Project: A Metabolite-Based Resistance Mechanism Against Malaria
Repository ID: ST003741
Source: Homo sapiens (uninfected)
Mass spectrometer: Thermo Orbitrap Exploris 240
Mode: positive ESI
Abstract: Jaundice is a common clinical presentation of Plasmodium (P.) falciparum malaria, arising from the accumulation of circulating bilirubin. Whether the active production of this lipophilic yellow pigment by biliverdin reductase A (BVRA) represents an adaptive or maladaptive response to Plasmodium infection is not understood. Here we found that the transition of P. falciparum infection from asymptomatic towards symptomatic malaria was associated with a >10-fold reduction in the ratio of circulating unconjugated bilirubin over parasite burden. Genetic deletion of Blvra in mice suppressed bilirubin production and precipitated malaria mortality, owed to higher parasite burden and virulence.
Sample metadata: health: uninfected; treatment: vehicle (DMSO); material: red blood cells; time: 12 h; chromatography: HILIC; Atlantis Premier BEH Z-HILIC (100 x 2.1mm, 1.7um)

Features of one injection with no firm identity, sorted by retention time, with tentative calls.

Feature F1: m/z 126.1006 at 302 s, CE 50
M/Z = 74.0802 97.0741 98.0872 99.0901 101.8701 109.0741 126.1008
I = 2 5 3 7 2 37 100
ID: Precursor loses NH3 to 109.0741, HCN to 99.0901.

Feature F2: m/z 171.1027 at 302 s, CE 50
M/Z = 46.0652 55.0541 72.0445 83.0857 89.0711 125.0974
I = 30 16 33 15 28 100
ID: Precursor loses CH2O2 to 125.0974. The spectrum may be mixed.

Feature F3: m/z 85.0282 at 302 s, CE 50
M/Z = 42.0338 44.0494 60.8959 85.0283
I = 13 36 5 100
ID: Composition C4H5O2+; not identified further. This scan alone may not settle the call. The spectrum may be mixed.

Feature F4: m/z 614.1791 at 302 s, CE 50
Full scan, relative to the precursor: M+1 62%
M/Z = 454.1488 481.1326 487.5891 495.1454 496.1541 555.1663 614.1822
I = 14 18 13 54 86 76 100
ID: Candidate ion formulas, none certain: C29H32N3O10S+ (90% of fragment height).

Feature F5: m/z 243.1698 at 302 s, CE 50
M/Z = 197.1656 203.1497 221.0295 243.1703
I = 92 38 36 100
annotation = [C11H21N2O+ (loss of CH2O2)] - - [C12H23N2O3+ precursor]
ID: Tentative composition C12H23N2O3+. Estimated probability 0.52.

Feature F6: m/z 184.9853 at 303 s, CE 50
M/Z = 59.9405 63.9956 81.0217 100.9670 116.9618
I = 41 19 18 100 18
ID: Likely inorganic or metal-containing ion. Estimated probability 0.80.

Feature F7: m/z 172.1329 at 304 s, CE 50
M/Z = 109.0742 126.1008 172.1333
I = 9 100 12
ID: Composition C9H18NO2+; not identified further. This scan alone may not settle the call. Much of the strong signal is not assigned to this ion. The spectrum may be mixed.

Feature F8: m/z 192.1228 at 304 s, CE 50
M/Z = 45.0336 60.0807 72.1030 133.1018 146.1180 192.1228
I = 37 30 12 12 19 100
annotation = [C2H5O+] [C3H10N+] - - [C7H16NO2+ (loss of CH2O2)] [C8H18NO4+ precursor]
ID: C8H18NO4+; most likely C8H17NO4 as [M+H]+. No structure assigned. Estimated probability 0.77.

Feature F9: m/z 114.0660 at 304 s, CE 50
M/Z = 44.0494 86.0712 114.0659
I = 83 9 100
annotation = [C2H6N+ (loss of C2H2N2O)] [C3H8N3+ (loss of CO)] [C4H8N3O+ precursor]
ID: [M+H]+ of C4H7N3O, probably Creatinine, CN1CC(=O)NC1=N. Estimated probability 0.85.
Chance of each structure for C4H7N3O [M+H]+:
- Creatinine, CN1CC(=O)NC1=N, p=85%
- something else, p=15%

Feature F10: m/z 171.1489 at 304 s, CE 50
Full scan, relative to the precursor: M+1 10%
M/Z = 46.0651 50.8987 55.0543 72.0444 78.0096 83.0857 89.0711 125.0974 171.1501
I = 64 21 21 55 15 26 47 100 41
annotation = [C2H8N+] - [C4H7+] [C3H6NO+ (loss of C6H13N)] - [C6H11+ (loss of C3H8N2O)] [C3H9N2O+ (loss of C6H10)] - [C9H19N2O+ precursor]
ID: C9H19N2O+; most likely C9H18N2O as [M+H]+. No structure assigned. Estimated probability 0.98.
Chance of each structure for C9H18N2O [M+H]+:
- 3-Cyclohexyl-1,1-dimethylurea, CN(C)C(=O)NC1CCCCC1, p=34%
- something else, p=66%

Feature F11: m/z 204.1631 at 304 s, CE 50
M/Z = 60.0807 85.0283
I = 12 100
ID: No annotation. The spectrum may be mixed.

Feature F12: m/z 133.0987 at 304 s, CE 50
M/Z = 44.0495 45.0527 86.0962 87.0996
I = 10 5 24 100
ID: Unassigned. The spectrum may be mixed.

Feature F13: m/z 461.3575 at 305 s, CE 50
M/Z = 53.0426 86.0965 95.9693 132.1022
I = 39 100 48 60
annotation = - [C5H12N+] - [C6H14NO2+]
ID: Tentative composition C24H49N2O6+. Likely class: Carboxylic acids and derivatives. Estimated probability 0.81.

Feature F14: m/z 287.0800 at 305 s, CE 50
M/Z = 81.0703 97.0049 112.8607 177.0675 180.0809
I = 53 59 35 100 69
annotation = [C6H9+] [CH6O3P+] - [C7H14O3P+] -
ID: C9H21O6P2+; most likely C9H20O6P2 as [M+H]+. No structure assigned. Estimated probability 0.73.
Chance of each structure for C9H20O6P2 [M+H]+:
- CCC1(COP(C)(=O)OC)COP(C)(=O)OC1, p=40%
- something else, p=60%

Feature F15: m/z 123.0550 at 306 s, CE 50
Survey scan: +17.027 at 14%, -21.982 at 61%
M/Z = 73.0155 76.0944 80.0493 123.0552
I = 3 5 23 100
annotation = - - [C5H6N+ (loss of HNCO)] [C6H7N2O+ precursor]
ID: C6H7N2O+; most likely C6H6N2O as [M+H]+. No structure assigned. Estimated probability 0.86.
Chance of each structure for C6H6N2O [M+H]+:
- Nicotinamide, NC(=O)c1cccnc1, p=43%
- Isonicotinamide, NC(=O)c1ccncc1, p=9%
- 4H-pyrrolo[1,2-e][1,2,5]oxadiazine, C1=NOc2cccn2C1, p=4%
- something else, p=44%

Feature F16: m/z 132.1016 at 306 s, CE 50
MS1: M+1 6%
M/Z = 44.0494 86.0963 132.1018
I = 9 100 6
annotation = [C2H6N+ (loss of C4H8O2)] [C5H12N+ (loss of CH2O2)] [C6H14NO2+ precursor]
ID: [M+H]+ of C6H13NO2; probably Leucine, CC(C)CC(N)C(=O)O or a near isomer. Likely class: Carboxylic acids and derivatives. Estimated probability 0.78.
Chance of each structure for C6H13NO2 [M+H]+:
- Leucine, CC(C)CC(N)C(=O)O, p=41%
- something else, p=59%

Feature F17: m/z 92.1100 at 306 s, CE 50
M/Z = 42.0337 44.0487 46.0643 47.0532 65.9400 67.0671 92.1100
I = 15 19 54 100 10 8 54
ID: Precursor loses C2H7N to 47.0532.

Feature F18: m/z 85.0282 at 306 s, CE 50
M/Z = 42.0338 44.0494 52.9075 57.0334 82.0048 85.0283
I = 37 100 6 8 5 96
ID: Composition C4H5O2+; not identified further. This scan alone may not settle the call. Much of the strong signal is not assigned to this ion. The spectrum may be mixed.

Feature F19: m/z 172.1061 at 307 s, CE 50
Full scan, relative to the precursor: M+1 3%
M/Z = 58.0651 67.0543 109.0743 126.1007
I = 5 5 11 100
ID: Precursor loses CH2O2 to 126.1007.

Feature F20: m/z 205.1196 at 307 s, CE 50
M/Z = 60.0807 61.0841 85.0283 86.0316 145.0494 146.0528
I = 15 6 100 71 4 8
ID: Not annotated. The spectrum may be mixed.

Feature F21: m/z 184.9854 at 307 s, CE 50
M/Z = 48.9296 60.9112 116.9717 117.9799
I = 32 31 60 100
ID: Likely inorganic or metal-containing ion. Estimated probability 0.65.

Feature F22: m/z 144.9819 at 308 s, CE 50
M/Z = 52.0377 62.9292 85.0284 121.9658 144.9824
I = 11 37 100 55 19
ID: Likely inorganic or metal-containing ion. This scan alone may not settle the call. Estimated probability 0.78. The spectrum may be mixed.
